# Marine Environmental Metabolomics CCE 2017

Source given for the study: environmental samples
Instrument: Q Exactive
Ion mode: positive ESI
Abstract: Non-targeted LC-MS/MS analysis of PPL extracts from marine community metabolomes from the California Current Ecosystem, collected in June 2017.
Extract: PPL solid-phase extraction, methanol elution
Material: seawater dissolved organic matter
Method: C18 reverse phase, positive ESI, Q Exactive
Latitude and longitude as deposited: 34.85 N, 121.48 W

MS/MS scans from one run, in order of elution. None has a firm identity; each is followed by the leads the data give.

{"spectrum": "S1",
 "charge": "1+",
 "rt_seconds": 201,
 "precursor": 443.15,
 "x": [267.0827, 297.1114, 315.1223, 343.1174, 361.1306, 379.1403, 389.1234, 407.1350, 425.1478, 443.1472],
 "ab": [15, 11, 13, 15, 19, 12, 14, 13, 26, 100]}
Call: Unknown.

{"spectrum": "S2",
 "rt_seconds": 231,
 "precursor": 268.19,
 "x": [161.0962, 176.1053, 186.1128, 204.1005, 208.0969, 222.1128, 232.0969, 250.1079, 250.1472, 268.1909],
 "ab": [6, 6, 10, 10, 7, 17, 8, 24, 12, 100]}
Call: Not annotated.

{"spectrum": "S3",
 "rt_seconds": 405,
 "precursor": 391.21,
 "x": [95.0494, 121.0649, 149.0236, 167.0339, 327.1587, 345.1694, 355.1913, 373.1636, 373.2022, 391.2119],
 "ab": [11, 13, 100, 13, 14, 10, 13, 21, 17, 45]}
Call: Fragments with one fitting formula: 121.0649 C8H9O+, 95.0494 C6H7O+.

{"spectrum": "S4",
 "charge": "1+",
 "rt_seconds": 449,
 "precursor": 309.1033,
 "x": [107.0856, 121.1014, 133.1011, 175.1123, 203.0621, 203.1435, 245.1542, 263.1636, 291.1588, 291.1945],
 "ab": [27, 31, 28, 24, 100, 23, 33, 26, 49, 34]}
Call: Fragments with one fitting formula: 107.0856 C8H11+.

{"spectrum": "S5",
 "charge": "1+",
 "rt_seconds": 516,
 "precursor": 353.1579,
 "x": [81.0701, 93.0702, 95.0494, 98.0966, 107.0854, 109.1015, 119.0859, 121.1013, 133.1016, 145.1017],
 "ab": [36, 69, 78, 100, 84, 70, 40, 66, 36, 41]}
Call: Fragments with one fitting formula: 109.1015 C8H13+, 107.0854 C8H11+, 98.0966 C6H12N+, 95.0494 C6H7O+, 93.0702 C7H9+.

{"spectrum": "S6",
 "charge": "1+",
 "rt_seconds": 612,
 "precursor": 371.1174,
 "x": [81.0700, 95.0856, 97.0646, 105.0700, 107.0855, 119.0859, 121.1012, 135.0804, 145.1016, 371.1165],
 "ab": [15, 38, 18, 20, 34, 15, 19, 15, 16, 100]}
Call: Fragments with one fitting formula: 121.1012 C9H13+, 107.0855 C8H11+, 105.0700 C8H9+, 95.0856 C7H11+, 81.0700 C6H9+.

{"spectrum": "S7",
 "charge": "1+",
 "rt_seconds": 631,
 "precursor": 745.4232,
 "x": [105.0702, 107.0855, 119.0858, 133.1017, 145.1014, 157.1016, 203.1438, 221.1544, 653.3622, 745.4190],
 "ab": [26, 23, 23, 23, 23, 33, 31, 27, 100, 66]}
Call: Fragments with one fitting formula: 119.0858 C9H11+, 107.0855 C8H11+, 105.0702 C8H9+.

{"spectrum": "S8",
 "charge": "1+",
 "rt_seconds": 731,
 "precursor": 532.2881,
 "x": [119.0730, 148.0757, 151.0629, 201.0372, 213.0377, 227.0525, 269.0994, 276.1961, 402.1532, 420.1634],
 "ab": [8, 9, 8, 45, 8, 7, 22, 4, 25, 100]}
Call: Unassigned.
